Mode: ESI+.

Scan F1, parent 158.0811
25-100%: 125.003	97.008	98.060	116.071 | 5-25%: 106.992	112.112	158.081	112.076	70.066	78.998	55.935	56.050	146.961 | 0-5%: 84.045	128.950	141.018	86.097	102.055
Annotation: The ion is C7H12NO3+. Some main peaks are unassigned, so the spectrum may be mixed. Observed at 1.9 min.

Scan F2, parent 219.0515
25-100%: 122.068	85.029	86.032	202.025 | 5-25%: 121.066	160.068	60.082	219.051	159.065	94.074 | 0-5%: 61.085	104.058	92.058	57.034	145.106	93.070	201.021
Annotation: Precursor loses NH3 to 202.025. Small ions: 85.029 C4H5O2+. Possible markers: 85.029 (the acylcarnitine marker). No formula scored well. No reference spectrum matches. Observed at 2.4 min.

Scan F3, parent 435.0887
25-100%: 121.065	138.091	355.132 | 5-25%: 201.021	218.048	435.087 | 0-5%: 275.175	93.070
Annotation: Small ions: 138.091 C8H12NO+, 121.065 C8H9O+. Formula candidates: C15H19N2O13+ 0.15. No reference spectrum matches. Observed at 2.4 min.

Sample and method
Sample origin: Homo sapiens
Study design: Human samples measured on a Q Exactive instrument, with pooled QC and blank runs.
Method: Q Exactive
Title: data grenoble-08-06-2020-blabla
